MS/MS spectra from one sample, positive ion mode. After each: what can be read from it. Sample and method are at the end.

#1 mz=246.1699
strong (>30%): 168.1383 [C10H18NO+ (C2H6O3 lost)] 186.1484 [C10H20NO2+ (C2H4O2 lost)]
medium (5-30%): 97.0668 105.0684 107.0855 [C8H11+] 109.0654 [C7H9O+] 119.0829 121.1008 123.0807 [C8H11O+] 123.1164 [C9H15+] 129.0716 131.0846 [C10H11+] 133.1006 135.0825 135.1159 [C10H15+] 137.0993 145.1020 147.1170 [C11H15+ (CH9NO4 lost)] 149.0967 [C10H13O+ (C2H11NO3 lost)] 157.1050 165.0930 169.1405 174.0537 175.1147 187.1508 230.0471 246.1736
weak (<5%): 95.0866 109.1016 [C8H13+] 127.0748 149.1289 173.0956 192.1137 193.0860 200.1039 209.1224
Assignment: Best ion formula, uncertain: C12H24NO4+. Elutes at 2.9 min.

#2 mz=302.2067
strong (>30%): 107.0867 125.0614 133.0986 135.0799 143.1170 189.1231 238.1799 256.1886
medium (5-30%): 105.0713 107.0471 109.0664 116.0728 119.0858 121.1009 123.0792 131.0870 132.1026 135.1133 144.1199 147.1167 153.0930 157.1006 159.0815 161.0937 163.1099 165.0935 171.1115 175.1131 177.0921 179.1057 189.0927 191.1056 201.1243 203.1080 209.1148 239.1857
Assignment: Best ion formula, uncertain: C14H28N3O4+. This scan alone may not settle the call. Elutes at 2.9 min.

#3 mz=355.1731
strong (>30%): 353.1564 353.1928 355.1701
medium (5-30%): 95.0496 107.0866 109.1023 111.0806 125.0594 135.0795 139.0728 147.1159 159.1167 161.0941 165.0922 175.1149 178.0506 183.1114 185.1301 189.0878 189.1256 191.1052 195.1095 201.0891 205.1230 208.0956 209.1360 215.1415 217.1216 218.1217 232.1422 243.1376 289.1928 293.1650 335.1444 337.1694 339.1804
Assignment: Small ions: 159.1167 C12H15+, 147.1159 C11H15+, 111.0806 C7H11O+, 95.0496 C6H7O+. Formula: undetermined. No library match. Elutes at 3.0 min.

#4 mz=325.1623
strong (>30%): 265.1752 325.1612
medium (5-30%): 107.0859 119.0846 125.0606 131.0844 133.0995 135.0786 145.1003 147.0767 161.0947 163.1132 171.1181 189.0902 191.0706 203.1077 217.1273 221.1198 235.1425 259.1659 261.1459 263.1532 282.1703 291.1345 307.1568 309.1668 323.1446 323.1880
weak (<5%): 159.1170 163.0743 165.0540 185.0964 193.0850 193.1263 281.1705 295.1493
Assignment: Best ion formula, uncertain: C15H26NaO6+. This scan alone may not settle the call. Elutes at 3.0 min.

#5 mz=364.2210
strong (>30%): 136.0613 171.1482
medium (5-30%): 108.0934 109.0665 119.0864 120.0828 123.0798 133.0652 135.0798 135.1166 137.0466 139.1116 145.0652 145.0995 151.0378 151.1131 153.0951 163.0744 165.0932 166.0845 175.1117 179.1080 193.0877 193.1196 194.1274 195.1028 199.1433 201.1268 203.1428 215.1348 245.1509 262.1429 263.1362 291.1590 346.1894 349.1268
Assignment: Small ions: 139.1116 C9H15O+, 135.1166 C10H15+. Formula: undetermined. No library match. Elutes at 3.0 min.

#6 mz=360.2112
strong (>30%): 201.1230 [C9H17N2O3+]
medium (5-30%): 120.0800 [C8H10N+] 141.1037 145.1008 156.1013 [C8H14NO2+] 157.1021 165.0909 [C10H13O2+] 166.0860 [C9H12NO2+] 183.1121 [C9H15N2O2+] 185.0947 187.1107 [C13H15O+] 191.1052 202.1271 212.0921 [C10H14NO4+] 229.1133 263.1410
weak (<5%): 111.0818 116.0696 [C5H10NO2+] 121.0659 123.0794 132.1015 [C6H14NO2+] 137.0973 147.0818 147.1181 151.1137 161.0941 163.1125 [C11H15O+] 177.0906 [C11H13O2+] 179.1080 184.0967 [C9H14NO3+] 195.0989 200.1401 [C9H18N3O2+] 213.1231 221.1139 [C8H17N2O5+] 223.1331 247.1255
Assignment: Ion C16H30N3O6+, likely [M+H]+ of C16H29N3O6; structure open. Elutes at 2.9 min.

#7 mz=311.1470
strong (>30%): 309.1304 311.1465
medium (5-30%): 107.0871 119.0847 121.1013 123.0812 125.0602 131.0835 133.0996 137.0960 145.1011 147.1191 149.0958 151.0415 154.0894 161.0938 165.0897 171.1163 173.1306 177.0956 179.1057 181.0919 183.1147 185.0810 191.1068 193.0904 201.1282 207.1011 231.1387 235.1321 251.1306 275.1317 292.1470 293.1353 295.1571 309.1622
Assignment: Losses from the precursor: C5H8O4 to 179.1057, C6H10O4 to 165.0897, C6H12O6 to 131.0835. Small ions: 171.1163 C13H15+, 137.0960 C9H13O+, 125.0602 C7H9O2+, 119.0847 C9H11+. Formula: undetermined. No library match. Elutes at 2.9 min.

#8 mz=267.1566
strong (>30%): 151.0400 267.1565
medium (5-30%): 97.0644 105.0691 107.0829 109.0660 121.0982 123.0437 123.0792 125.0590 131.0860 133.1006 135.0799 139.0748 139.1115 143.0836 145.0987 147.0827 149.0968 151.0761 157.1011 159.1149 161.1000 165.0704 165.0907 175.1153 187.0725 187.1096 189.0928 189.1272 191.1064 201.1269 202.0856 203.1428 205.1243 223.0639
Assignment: Small ions: 105.0691 C8H9+. Formula: undetermined. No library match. Elutes at 2.9 min.

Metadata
Species: Atta texana
Acquired on: maXis
Run details: method: C18 reversed phase LC, maXis Q-TOF, ESI positive; extract: dichloromethane-methanol (2:1); setting: fungus garden layer A; material: fungus garden
Data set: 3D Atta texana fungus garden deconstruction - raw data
Tags: Atta texana, Fungus-growing Atta texana
